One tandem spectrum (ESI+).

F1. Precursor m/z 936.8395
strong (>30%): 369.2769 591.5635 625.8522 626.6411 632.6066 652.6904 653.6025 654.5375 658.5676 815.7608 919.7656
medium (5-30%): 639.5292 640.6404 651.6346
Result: Best ion formula, uncertain: C61H110NO5+. This scan alone may not settle the call. RT 28.9 min.

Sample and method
Organism or sample type: Homo sapiens
Acquired on: LTQ Orbitrap Velos
Preparation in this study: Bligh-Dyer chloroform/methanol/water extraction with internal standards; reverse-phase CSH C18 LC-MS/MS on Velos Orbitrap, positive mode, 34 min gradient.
Material: cells
Treatment: mock infection
Strain: HEK293T-ACE2
Project: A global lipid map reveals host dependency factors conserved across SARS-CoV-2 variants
